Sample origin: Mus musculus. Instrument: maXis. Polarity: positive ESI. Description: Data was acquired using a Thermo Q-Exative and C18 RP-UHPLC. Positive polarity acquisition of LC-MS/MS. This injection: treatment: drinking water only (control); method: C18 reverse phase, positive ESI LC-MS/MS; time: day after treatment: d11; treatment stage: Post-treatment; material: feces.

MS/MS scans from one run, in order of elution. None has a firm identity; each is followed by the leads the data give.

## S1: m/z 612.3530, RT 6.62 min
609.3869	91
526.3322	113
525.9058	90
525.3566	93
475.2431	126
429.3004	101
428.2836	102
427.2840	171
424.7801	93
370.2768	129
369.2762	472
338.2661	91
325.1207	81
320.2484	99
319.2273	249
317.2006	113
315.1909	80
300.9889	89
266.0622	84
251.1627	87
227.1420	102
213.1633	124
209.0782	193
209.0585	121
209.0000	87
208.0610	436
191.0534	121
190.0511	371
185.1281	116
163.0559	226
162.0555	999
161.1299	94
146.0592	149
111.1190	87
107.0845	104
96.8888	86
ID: Fragments with one fitting formula: 107.0845 C8H11+. No formula scored well. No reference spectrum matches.

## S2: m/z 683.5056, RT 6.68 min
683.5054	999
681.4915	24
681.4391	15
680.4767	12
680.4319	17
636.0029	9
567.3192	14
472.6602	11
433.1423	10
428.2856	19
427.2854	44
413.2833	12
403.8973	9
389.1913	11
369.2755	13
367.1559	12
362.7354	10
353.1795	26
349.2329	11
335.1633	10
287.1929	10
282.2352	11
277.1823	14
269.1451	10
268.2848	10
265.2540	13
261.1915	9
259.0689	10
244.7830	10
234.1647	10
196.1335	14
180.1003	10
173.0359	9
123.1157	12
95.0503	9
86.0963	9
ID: Fragments with one fitting formula: 86.0963 C5H12N+. Commonly read as 86.0963 (leucine or isoleucine immonium), though other structures fit. No formula scored well. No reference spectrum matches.

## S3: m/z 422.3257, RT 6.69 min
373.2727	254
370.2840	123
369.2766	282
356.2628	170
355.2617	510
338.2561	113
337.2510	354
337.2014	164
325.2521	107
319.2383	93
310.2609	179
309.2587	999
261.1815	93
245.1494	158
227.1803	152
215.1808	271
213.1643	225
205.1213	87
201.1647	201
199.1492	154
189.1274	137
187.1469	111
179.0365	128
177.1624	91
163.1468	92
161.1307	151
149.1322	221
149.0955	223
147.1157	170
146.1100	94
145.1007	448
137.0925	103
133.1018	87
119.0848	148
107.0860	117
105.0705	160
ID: Composition C25H44NO4+; not identified further. This scan alone may not settle the call.
Peak formulas, by exact mass: 105.0705 C8H9+; 107.0860 C8H11+; 119.0848 C9H11+; 145.1007 C11H13+; 147.1157 C11H15+; 149.0955 C10H13O+; 149.1322 C11H17+; 163.1468 C12H19+; 177.1624 C13H21+; 187.1469 C14H19+; 189.1274 C13H17O+; 205.1213 C13H17O2+; 325.2521 C23H33O+; 337.2510 C24H33O+; 355.2617 C24H35O2+; 369.2766 C25H37O2+; 370.2840 C25H38O2+•; 373.2727 C24H37O3+

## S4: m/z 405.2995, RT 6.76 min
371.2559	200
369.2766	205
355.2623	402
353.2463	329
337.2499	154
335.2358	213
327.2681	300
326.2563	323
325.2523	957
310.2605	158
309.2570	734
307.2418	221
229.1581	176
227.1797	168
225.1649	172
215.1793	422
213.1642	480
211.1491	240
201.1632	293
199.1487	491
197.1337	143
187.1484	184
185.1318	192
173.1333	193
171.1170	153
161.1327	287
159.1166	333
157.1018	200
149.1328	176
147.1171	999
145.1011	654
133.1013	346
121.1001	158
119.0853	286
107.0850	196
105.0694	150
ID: Tentatively methyl (3alpha)-3-hydroxy-12-oxocholan-24-oate, COC(=O)CCC(C)C1CCC2C3CCC4CC(O)CCC4(C)C3CC(=O)C12C (C25H40O4, [M+H]+).
Peak formulas, by exact mass: 105.0694 C8H9+; 107.0850 C8H11+; 119.0853 C9H11+; 121.1001 C9H13+; 133.1013 C10H13+; 145.1011 C11H13+; 147.1171 C11H15+; 149.1328 C11H17+; 159.1166 C12H15+; 161.1327 C12H17+; 171.1170 C13H15+; 185.1318 C14H17+; 187.1484 C14H19+; 201.1632 C15H21+; 215.1793 C16H23+; 227.1797 C17H23+; 229.1581 C16H21O+; 307.2418 C23H31+; 309.2570 C23H33+; 325.2523 C23H33O+; 327.2681 C23H35O+; 335.2358 C24H31O+; 353.2463 C24H33O2+; 355.2623 C24H35O2+; 369.2766 C25H37O2+; 371.2559 C24H35O3+
Ranked candidates for C25H40O4 [M+H]+: methyl (3alpha)-3-hydroxy-12-oxocholan-24-oate, COC(=O)CCC(C)C1CCC2C3CCC4CC(O)CCC4(C)C3CC(=O)C12C (60%); 7b-Hydroxy-3-oxo-5b-cholan-24-oate, COC(=O)CCC(C)C1CCC2C3C(O)CC4CC(=O)CCC4(C)C3CCC12C (7%); COC(=O)CCC(C)C1CCC2C3CCC4CCCCC4(C)C3C(O)C(=O)C12C (7%); COC1CCC2(C)C(CCC3C2CC(=O)C2(C)C(C(C)CCC(=O)O)CCC32)C1 (3%); none of these (23%)

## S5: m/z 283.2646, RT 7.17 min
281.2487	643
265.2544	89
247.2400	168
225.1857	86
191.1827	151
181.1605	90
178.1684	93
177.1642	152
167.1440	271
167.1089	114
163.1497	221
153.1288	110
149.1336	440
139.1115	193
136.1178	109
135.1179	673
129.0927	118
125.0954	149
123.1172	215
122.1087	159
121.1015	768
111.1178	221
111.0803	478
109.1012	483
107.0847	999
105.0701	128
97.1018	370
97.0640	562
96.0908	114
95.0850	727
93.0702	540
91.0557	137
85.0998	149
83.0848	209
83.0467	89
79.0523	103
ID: Likely formula C18H34O2 ([M+H]+, ion C18H35O2+).
Peak formulas, by exact mass: 83.0848 C6H11+; 93.0702 C7H9+; 95.0850 C7H11+; 97.0640 C6H9O+; 97.1018 C7H13+; 105.0701 C8H9+; 107.0847 C8H11+; 109.1012 C8H13+; 111.0803 C7H11O+; 121.1015 C9H13+; 123.1172 C9H15+; 125.0954 C8H13O+; 139.1115 C9H15O+

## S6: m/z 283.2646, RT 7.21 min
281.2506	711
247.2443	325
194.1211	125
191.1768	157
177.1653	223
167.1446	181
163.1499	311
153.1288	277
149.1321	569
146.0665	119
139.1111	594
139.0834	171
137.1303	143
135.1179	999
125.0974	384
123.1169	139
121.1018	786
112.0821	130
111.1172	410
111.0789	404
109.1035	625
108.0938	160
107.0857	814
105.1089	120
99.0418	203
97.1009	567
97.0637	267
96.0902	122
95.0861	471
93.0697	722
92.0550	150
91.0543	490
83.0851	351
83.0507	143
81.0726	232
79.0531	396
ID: Fragments with one fitting formula: 123.1169 C9H15+, 97.1009 C7H13+, 83.0851 C6H11+. No formula scored well. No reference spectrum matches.

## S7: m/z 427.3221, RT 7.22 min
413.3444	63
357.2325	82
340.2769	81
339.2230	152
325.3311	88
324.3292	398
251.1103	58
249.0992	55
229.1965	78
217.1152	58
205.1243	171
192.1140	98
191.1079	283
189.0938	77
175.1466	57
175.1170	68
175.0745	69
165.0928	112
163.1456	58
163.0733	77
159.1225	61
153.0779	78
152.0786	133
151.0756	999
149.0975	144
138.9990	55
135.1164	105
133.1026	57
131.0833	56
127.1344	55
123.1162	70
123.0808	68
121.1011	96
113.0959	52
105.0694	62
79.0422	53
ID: Ion formula probably C28H43O3+. This scan alone may not settle the call.

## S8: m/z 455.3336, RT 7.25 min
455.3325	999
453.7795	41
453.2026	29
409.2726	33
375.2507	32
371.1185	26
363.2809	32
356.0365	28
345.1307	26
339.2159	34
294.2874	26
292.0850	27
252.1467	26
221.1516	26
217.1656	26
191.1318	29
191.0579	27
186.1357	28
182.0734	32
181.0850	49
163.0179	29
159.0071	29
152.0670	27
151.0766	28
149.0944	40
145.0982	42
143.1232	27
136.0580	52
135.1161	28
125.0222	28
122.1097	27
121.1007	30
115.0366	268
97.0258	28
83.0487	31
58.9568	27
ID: Ion formula probably C24H48NaO6+.
Peak formulas, by exact mass: 83.0487 C5H7O+; 97.0258 C3H6NaO2+; 115.0366 C3H8NaO3+; 121.1007 C9H13+; 125.0222 C6H5O3+; 135.1161 C10H15+; 181.0850 C10H13O3+; 455.3325 C24H48NaO6+ (precursor)

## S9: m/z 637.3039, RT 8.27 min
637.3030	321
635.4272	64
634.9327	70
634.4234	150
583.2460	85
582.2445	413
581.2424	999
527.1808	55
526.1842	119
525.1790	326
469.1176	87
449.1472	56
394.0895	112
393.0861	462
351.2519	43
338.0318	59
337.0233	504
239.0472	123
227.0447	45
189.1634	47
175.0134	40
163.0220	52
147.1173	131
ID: Ion formula probably C33H51O8P2+.
Peak formulas, by exact mass: 147.1173 C11H15+; 189.1634 C14H21+; 337.0233 C11H15O8P2+; 351.2519 C21H35O4+; 393.0861 C15H23O8P2+; 449.1472 C19H31O8P2+; 469.1176 C21H27O8P2+; 525.1790 C25H35O8P2+; 581.2424 C29H43O8P2+; 637.3030 C33H51O8P2+ (precursor)
Ranked candidates for C33H50O8P2 [M+H]+: CC(C)(C)c1ccc(OP2(=O)OCC3(CO2)COP(=O)(Oc2ccc(C(C)(C)C)cc2C(C)(C)C)OC3)c(C(C)(C)C)c1 (47%); none of these (53%)

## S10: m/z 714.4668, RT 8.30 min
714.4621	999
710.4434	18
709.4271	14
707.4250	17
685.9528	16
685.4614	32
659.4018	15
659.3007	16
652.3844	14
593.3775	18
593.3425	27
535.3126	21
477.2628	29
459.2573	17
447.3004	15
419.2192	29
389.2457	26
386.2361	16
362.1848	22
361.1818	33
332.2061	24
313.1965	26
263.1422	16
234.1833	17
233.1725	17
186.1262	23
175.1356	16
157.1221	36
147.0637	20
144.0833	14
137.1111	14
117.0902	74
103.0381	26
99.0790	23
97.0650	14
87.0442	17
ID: Fragments with one fitting formula: 157.1221 C9H17O2+, 103.0381 C4H7O3+, 97.0650 C6H9O+, 87.0442 C4H7O2+. No formula scored well. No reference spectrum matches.

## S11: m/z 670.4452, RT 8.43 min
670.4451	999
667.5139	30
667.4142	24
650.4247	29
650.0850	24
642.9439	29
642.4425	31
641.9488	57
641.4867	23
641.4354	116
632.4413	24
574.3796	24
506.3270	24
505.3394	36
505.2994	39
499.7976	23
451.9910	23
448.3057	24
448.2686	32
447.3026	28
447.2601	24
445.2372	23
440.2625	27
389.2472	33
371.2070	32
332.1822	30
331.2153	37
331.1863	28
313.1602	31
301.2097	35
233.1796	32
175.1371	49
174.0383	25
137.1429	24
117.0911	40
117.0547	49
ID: Fragments with one fitting formula: 117.0911 C6H13O2+, 117.0547 C5H9O3+. No formula scored well. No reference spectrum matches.

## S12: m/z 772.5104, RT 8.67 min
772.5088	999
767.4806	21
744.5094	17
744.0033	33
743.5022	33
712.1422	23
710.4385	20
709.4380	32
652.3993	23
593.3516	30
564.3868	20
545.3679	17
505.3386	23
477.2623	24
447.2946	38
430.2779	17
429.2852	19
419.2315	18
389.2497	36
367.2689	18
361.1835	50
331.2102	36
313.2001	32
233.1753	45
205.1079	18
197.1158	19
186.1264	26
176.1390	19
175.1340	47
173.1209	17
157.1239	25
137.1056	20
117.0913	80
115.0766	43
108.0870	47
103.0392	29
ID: Fragments with one fitting formula: 117.0913 C6H13O2+, 103.0392 C4H7O3+. No formula scored well. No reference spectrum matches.

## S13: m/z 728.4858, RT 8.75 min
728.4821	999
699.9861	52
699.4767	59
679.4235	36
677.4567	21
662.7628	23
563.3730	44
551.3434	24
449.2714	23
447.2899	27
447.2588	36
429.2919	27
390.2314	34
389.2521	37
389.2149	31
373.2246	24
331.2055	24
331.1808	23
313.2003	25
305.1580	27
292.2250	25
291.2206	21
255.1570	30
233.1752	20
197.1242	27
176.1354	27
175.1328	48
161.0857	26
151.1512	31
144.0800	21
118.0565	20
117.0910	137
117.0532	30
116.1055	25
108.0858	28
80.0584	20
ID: Fragments with one fitting formula: 144.0800 C10H10N+, 117.0910 C6H13O2+. No formula scored well. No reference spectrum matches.

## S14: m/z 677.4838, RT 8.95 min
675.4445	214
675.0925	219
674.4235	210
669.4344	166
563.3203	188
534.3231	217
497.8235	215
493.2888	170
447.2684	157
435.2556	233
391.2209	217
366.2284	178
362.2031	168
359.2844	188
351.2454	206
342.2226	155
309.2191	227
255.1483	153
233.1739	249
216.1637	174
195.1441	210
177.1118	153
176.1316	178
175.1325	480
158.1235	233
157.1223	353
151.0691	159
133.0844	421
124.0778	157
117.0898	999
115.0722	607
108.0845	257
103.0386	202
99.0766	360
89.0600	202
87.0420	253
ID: Fragments with one fitting formula: 157.1223 C9H17O2+, 103.0386 C4H7O3+, 89.0600 C4H9O2+. Commonly read as 89.0600 (polyethylene glycol unit), though other structures fit. No formula scored well. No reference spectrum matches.

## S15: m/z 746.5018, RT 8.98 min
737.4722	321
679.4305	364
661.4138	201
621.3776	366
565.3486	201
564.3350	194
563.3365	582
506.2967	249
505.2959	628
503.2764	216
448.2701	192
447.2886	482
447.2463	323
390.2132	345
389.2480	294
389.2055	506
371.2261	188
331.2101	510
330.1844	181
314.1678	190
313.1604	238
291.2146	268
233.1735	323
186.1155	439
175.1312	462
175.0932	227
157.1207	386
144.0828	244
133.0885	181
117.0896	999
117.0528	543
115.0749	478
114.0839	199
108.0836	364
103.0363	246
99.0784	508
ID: Fragments with one fitting formula: 115.0749 C6H11O2+. No formula scored well. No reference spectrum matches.

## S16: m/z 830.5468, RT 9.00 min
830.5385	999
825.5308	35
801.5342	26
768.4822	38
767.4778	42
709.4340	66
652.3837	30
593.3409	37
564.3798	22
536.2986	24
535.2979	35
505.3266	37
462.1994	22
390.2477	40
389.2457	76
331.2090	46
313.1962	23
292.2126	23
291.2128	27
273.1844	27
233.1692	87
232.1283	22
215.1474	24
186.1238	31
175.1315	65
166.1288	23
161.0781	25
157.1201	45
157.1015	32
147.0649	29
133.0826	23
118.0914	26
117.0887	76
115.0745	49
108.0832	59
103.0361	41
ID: Fragments with one fitting formula: 147.0649 C6H11O4+. No formula scored well. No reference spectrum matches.
